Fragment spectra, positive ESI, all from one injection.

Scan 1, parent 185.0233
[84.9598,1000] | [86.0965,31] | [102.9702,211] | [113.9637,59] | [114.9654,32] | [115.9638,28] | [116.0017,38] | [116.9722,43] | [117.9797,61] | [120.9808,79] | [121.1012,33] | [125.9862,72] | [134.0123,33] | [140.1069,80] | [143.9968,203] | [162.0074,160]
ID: Probably not a sample metabolite as such: calcium adduct ion, CaC5H9N2O3+. Retention time: 153 s.

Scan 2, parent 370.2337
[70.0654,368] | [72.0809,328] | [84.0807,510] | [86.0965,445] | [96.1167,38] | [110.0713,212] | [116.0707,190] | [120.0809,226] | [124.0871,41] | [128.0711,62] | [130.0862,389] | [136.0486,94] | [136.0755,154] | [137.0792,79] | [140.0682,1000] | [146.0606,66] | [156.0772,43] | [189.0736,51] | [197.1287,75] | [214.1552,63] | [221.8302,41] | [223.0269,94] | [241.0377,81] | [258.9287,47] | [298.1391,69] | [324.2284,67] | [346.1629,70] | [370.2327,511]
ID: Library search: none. No formula scored well. Fragments with one fitting formula: 130.0862 C6H12NO2+, 128.0711 C6H10NO2+, 120.0809 C8H10N+, 116.0707 C5H10NO2+, 110.0713 C5H8N3+, 86.0965 C5H12N+, 84.0807 C5H10N+, 72.0809 C4H10N+, 70.0654 C4H8N+. Retention time: 156 s.

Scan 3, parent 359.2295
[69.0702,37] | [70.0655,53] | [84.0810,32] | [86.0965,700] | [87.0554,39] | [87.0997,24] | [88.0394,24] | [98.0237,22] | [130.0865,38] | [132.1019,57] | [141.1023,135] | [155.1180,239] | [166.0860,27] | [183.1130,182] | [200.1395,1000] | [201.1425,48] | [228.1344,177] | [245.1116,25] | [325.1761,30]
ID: [M+H]+ of C16H30N4O5; a weak lead is Asn-Leu-Ile, CCC(C)C(NC(=O)C(CC(C)C)NC(=O)C(N)CC(N)=O)C(=O)O or something close to it. Likely class: Polypeptides. Retention time: 156 s.
Annotated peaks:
228.1344 C10H18N3O3+
200.1395 C9H18N3O2+
183.1130 C9H15N2O2+
155.1180 C8H15N2O+
141.1023 C7H13N2O+
132.1019 C6H14NO2+
86.0965 C5H12N+
70.0655 C4H8N+

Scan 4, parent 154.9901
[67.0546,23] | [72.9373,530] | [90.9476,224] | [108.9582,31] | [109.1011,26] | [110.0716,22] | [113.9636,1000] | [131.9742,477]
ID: Likely inorganic or metal-containing ion. Retention time: 164 s.

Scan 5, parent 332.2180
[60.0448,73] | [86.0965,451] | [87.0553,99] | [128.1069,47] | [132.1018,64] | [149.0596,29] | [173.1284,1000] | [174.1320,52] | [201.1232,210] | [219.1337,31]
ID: [M+H]+ of C15H29N3O5; a weak lead is Ser-Ile-Leu, CCC(C)C(NC(=O)C(N)CO)C(=O)NC(CC(C)C)C(=O)O or something close to it. Likely class: Carboxylic acids and derivatives. Retention time: 163 s.
Annotated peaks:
201.1232 C9H17N2O3+
173.1284 C8H17N2O2+
132.1018 C6H14NO2+
128.1069 C7H14NO+
87.0553 C3H7N2O+
86.0965 C5H12N+
60.0448 C2H6NO+
Structure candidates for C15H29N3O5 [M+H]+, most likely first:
Ser-Ile-Ile, CCC(C)C(NC(=O)C(NC(=O)C(N)CO)C(C)CC)C(=O)O, p=16%
Ser-Ile-Leu, CCC(C)C(NC(=O)C(N)CO)C(=O)NC(CC(C)C)C(=O)O, p=10%
Ser-Leu-Leu, CC(C)CC(NC(=O)C(CC(C)C)NC(=O)C(N)CO)C(=O)O, p=4%
Ser-Leu-Ile, CCC(C)C(NC(=O)C(CC(C)C)NC(=O)C(N)CO)C(=O)O, p=4%
not listed, p=66%

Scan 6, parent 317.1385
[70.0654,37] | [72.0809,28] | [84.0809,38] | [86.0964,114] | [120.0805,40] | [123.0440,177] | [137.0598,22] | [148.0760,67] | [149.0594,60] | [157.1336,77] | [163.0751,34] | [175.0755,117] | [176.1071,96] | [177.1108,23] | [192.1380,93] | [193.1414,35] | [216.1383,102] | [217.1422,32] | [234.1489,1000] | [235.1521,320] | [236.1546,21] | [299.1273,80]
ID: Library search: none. No formula scored well. Fragments with one fitting formula: 157.1336 C8H17N2O+, 123.0440 C7H7O2+, 86.0964 C5H12N+. Retention time: 154 s.

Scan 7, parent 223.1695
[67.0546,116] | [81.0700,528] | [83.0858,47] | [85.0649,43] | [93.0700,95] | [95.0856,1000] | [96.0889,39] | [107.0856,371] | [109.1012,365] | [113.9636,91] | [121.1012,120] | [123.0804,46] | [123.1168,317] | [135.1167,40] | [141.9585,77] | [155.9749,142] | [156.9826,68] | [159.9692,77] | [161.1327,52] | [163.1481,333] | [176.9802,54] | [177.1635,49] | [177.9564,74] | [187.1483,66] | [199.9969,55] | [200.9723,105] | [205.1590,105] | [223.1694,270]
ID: Ion C14H23O2+, likely [M+H]+ of C14H22O2; structure open. Retention time: 157 s.
Annotated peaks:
223.1694 precursor
205.1590 C14H21O+ loss of H2O
187.1483 C14H19+ loss of 2 H2O
177.1635 C13H21+ loss of CH2O2
163.1481 C12H19+ loss of C2H4O2
161.1327 C12H17+ loss of C2H6O2
135.1167 C10H15+ loss of C4H8O2
123.1168 C9H15+
123.0804 C8H11O+
121.1012 C9H13+
109.1012 C8H13+
107.0856 C8H11+
95.0856 C7H11+
93.0700 C7H9+
85.0649 C5H9O+
83.0858 C6H11+
81.0700 C6H9+
67.0546 C5H7+

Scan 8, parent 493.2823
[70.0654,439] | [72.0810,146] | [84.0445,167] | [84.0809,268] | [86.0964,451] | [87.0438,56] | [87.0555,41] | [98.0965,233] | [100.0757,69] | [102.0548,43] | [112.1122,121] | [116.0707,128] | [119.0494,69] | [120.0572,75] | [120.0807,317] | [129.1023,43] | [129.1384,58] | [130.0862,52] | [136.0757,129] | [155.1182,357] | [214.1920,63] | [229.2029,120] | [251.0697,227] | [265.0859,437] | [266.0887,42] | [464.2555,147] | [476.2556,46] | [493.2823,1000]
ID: Tentative composition C28H37N4O4+. Retention time: 160 s.
Annotated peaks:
493.2823 precursor
476.2556 C28H34N3O4+ loss of NH3
464.2555 C27H34N3O4+ loss of CH3N
265.0859 C17H13O3+
251.0697 C16H11O3+
229.2029 C11H25N4O+
214.1920 C11H24N3O+
155.1182 C8H15N2O+
136.0757 C8H10NO+
130.0862 C6H12NO2+
129.1384 C7H17N2+
129.1023 C6H13N2O+
120.0807 C8H10N+
120.0572 C8H8O+•
119.0494 C8H7O+
116.0707 C5H10NO2+
112.1122 C7H14N+
102.0548 C4H8NO2+
100.0757 C5H10NO+
98.0965 C6H12N+
87.0555 C3H7N2O+
87.0438 C4H7O2+
86.0964 C5H12N+
84.0809 C5H10N+
84.0445 C4H6NO+
72.0810 C4H10N+
70.0654 C4H8N+
Structure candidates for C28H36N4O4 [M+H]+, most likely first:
O=C1C2c3cc(ccc3OC2c2ccc(O)cc2)C2CC(O)=NCCCN1CCCCNCCCN2, p=21%
not listed, p=79%

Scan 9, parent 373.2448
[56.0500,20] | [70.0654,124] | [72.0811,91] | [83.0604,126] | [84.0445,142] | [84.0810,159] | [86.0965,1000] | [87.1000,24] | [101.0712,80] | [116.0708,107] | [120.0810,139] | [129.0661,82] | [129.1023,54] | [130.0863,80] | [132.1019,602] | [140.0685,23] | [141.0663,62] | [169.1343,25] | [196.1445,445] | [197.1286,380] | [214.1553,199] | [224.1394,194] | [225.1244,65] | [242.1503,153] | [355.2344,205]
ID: [M+H]+ of C17H32N4O5; a weak lead is Gln-Leu-Ile, CCC(C)C(NC(=O)C(CC(C)C)NC(=O)C(N)CCC(N)=O)C(=O)O or something close to it. Retention time: 160 s.
Annotated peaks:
355.2344 C17H31N4O4+ loss of H2O
242.1503 C11H20N3O3+
225.1244 C11H17N2O3+
224.1394 C11H18N3O2+
214.1553 C10H20N3O2+
197.1286 C10H17N2O2+
196.1445 C10H18N3O+
141.0663 C6H9N2O2+
132.1019 C6H14NO2+
130.0863 C6H12NO2+
129.1023 C6H13N2O+
129.0661 C5H9N2O2+
120.0810 C8H10N+
116.0708 C5H10NO2+
101.0712 C4H9N2O+
86.0965 C5H12N+
84.0810 C5H10N+
84.0445 C4H6NO+
83.0604 C4H7N2+
72.0811 C4H10N+
70.0654 C4H8N+
Structure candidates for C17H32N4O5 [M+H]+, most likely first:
Gln-Ile-Leu, CCC(C)C(NC(=O)C(N)CCC(N)=O)C(=O)NC(CC(C)C)C(=O)O, p=13%
Gln-Leu-Leu, CC(C)CC(NC(=O)C(CC(C)C)NC(=O)C(N)CCC(N)=O)C(=O)O, p=12%
Gln-Leu-Ile, CCC(C)C(NC(=O)C(CC(C)C)NC(=O)C(N)CCC(N)=O)C(=O)O, p=8%
Gln-Ile-Ile, CCC(C)C(NC(=O)C(NC(=O)C(N)CCC(N)=O)C(C)CC)C(=O)O, p=6%
not listed, p=61%

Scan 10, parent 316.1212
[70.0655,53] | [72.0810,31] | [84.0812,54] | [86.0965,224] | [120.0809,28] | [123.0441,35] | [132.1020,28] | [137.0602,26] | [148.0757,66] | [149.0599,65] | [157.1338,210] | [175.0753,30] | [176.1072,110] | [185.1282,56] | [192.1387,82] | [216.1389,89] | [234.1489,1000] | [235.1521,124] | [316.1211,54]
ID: Tentative composition C14H22NO5S+. Retention time: 155 s.
Annotated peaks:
316.1211 precursor
234.1489 C14H20NO2+ loss of H2O3S
216.1389 C14H18NO+ loss of H4O4S
192.1387 C12H18NO+
176.1072 C11H14NO+
149.0599 C9H9O2+
148.0757 C9H10NO+
86.0965 C5H12N+
84.0812 C5H10N+
70.0655 C4H8N+

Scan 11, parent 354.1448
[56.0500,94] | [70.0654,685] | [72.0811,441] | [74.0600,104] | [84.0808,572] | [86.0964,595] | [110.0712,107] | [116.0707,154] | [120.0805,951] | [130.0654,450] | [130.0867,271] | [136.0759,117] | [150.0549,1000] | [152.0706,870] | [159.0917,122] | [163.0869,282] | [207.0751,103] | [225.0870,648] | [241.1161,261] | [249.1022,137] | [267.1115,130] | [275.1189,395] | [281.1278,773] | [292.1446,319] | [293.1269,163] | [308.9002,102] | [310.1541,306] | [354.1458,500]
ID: Ion C19H20N3O4+, likely [M+H]+ of C19H19N3O4; structure open. Retention time: 152 s.
Annotated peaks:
354.1458 precursor
310.1541 C18H20N3O2+ loss of CO2
293.1269 C18H17N2O2+ loss of CH3NO2
292.1446 C18H18N3O+ loss of CH2O3
281.1278 C17H17N2O2+ loss of C2H3NO2
275.1189 C18H15N2O+ loss of CH5NO3
267.1115 C16H15N2O2+ loss of C3H5NO2
249.1022 C16H13N2O+
225.0870 C10H13N2O4+
163.0869 C9H11N2O+
159.0917 C10H11N2+
152.0706 C8H10NO2+
150.0549 C8H8NO2+
136.0759 C8H10NO+
130.0867 C6H12NO2+
130.0654 C9H8N+
120.0805 C8H10N+
116.0707 C5H10NO2+
110.0712 C5H8N3+
86.0964 C5H12N+
84.0808 C5H10N+
74.0600 C3H8NO+
72.0811 C4H10N+
70.0654 C4H8N+
56.0500 C3H6N+
Structure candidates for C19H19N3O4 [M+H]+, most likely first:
Cc1ncc(CO)c(C2NC(C(=O)O)Cc3c2[nH]c2ccccc32)c1O, p=46%
Cc1ncc(CO)c(C=NC(Cc2c[nH]c3ccccc23)C(=O)O)c1O, p=9%
O=C(O)C1=CC(=CC=NC(Cc2c[nH]c3ccccc23)C(=O)O)CCN1, p=3%
not listed, p=42%

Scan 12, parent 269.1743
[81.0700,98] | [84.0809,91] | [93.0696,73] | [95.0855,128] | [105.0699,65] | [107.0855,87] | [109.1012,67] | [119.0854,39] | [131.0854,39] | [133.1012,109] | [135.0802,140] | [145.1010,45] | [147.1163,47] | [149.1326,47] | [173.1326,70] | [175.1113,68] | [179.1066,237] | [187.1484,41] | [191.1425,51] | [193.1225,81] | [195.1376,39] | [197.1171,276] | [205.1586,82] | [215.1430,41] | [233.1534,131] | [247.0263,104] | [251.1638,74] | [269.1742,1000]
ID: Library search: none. No formula scored well. Precursor loses H2O to 251.1638, 2 H2O to 233.1534, 3 H2O to 215.1430, CH2O2 + H2O to 205.1586. Fragments with one fitting formula: 149.1326 C11H17+, 147.1163 C11H15+, 133.1012 C10H13+, 119.0854 C9H11+, 109.1012 C8H13+, 107.0855 C8H11+, 105.0699 C8H9+, 95.0855 C7H11+, 93.0696 C7H9+, 84.0809 C5H10N+, 81.0700 C6H9+. Retention time: 163 s.

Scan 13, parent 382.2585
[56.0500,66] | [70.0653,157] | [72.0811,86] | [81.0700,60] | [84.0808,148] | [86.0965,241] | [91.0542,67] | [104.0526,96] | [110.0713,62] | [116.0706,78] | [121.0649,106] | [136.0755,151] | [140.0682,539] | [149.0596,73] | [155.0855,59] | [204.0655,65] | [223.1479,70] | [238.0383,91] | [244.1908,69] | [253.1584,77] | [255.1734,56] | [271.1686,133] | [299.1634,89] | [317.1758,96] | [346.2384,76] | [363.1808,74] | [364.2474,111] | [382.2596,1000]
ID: Ion C21H36NO5+, likely [M+H]+ of C21H35NO5; structure open. A better scan would help confirm this. Retention time: 162 s.
Annotated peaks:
382.2596 precursor
364.2474 C21H34NO4+ loss of H2O
346.2384 C21H32NO3+ loss of 2 H2O
271.1686 C18H23O2+
255.1734 C18H23O+
253.1584 C18H21O+
244.1908 C13H26NO3+
204.0655 C11H10NO3+
155.0855 C12H11+
149.0596 C9H9O2+
136.0755 C8H10NO+
121.0649 C8H9O+
116.0706 C5H10NO2+
91.0542 C7H7+
86.0965 C5H12N+
84.0808 C5H10N+
81.0700 C6H9+
72.0811 C4H10N+
70.0653 C4H8N+
56.0500 C3H6N+

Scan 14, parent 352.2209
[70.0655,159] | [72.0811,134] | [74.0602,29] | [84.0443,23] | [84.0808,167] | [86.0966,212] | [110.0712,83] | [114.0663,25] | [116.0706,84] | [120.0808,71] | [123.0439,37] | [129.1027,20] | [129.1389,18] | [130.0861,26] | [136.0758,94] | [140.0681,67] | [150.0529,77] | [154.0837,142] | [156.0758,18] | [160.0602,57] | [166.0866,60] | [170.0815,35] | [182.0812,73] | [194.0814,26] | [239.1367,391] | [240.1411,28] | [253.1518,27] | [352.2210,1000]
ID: Ion C16H31N3NaO4+, likely [M+Na]+ of C16H31N3O4; structure open. Retention time: 153 s.
Annotated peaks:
352.2210 precursor
253.1518 C11H22N2NaO3+ loss of C5H9NO
239.1367 C10H20N2NaO3+
182.0812 C9H12NO3+
170.0815 C8H12NO3+
166.0866 C9H12NO2+
160.0602 C6H10NO4+
154.0837 C6H13NNaO2+
150.0529 C6H9NNaO2+
140.0681 C5H11NNaO2+
136.0758 C8H10NO+
130.0861 C6H12NO2+
129.1389 C7H17N2+
129.1027 C6H13N2O+
123.0439 C7H7O2+
120.0808 C8H10N+
116.0706 C5H10NO2+
114.0663 C4H8N3O+
110.0712 C5H8N3+
86.0966 C5H12N+
84.0808 C5H10N+
84.0443 C4H6NO+
74.0602 C3H8NO+
72.0811 C4H10N+
70.0655 C4H8N+
Structure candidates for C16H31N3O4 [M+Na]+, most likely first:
Val-Val-Ile, CCC(C)C(NC(=O)C(NC(=O)C(N)C(C)C)C(C)C)C(=O)O, p=10%
Val-Val-Leu, CC(C)CC(NC(=O)C(NC(=O)C(N)C(C)C)C(C)C)C(=O)O, p=3%
not listed, p=87%

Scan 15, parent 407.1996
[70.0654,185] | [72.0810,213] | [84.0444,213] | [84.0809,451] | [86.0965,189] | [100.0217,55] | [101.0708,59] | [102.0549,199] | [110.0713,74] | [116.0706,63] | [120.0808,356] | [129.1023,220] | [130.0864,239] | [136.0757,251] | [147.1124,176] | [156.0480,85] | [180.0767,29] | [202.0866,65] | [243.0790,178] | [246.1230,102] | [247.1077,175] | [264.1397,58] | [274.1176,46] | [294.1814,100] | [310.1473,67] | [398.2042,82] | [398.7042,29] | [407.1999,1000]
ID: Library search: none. Candidate ion formulas, none certain: C21H31N2O4S+ (score 0.44, explains 89%). Fragments with one fitting formula: 147.1124 C6H15N2O2+, 136.0757 C8H10NO+, 130.0864 C6H12NO2+, 129.1023 C6H13N2O+, 120.0808 C8H10N+, 116.0706 C5H10NO2+, 110.0713 C5H8N3+, 102.0549 C4H8NO2+, 101.0708 C4H9N2O+, 86.0965 C5H12N+, 84.0809 C5H10N+, 84.0444 C4H6NO+, 72.0810 C4H10N+, 70.0654 C4H8N+. Retention time: 154 s.

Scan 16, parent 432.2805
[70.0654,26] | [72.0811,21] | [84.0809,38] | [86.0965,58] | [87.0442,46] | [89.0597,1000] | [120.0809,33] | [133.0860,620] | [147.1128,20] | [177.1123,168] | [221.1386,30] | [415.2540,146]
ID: Likely Nonaethylene glycol, OCCOCCOCCOCCOCCOCCOCCOCCOCCO (C18H38O10, [M+NH4]+). Likely class: Organooxygen compounds. Retention time: 159 s.
Annotated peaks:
415.2540 C18H39O10+ loss of NH3
177.1123 C8H17O4+ from *CCOCCOCCOCCO
133.0860 C6H13O3+ from *CCOCCOCCO
89.0597 C4H9O2+ from *CCOCCO
87.0442 C4H7O2+
Structure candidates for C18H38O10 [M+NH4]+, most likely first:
Nonaethylene glycol, OCCOCCOCCOCCOCCOCCOCCOCCOCCO, p=87%
not listed, p=13%

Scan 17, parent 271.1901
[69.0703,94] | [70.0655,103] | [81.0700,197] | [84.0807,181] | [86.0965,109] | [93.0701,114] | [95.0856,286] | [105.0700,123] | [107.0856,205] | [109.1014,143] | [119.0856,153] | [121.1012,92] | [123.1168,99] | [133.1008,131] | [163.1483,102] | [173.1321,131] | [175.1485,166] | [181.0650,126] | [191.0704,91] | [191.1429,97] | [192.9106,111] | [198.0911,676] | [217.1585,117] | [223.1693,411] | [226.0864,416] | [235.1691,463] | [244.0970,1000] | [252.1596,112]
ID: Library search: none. No formula scored well. Precursor loses 2 H2O to 235.1691, 3 H2O to 217.1585. Fragments with one fitting formula: 163.1483 C12H19+, 123.1168 C9H15+, 121.1012 C9H13+, 109.1014 C8H13+, 107.0856 C8H11+, 95.0856 C7H11+, 93.0701 C7H9+, 86.0965 C5H12N+, 84.0807 C5H10N+, 81.0700 C6H9+, 70.0655 C4H8N+, 69.0703 C5H9+. Retention time: 157 s.

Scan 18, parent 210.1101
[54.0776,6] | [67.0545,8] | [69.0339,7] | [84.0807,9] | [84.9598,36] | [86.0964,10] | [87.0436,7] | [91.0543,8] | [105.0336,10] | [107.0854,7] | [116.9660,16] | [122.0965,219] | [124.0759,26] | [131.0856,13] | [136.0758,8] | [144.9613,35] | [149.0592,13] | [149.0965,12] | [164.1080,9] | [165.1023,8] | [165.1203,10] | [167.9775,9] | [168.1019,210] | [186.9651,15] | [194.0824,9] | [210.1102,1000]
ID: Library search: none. No formula scored well. Retention time: 153 s.

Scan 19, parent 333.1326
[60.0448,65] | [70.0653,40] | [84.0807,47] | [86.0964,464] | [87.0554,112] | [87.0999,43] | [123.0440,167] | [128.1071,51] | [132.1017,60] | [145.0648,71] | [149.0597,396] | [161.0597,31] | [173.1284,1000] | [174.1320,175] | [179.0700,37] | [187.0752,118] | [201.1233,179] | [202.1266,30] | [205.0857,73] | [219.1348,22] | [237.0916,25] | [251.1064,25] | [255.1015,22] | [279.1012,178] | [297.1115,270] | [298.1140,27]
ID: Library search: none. No formula scored well. Precursor loses 2 H2O to 297.1115, 3 H2O to 279.1012, C6H10O4 to 187.0752. Fragments with one fitting formula: 128.1071 C7H14NO+, 123.0440 C7H7O2+, 87.0554 C3H7N2O+, 86.0964 C5H12N+, 60.0448 C2H6NO+. Retention time: 162 s.

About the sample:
Organism or sample type: Mus musculus
MS platform: Q Exactive
Preparation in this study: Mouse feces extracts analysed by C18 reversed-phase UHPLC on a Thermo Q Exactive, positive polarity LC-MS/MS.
Genotype: wild type
Medium: normal chow diet
Material: feces
Dataset: SEED - Fpr1
Tags: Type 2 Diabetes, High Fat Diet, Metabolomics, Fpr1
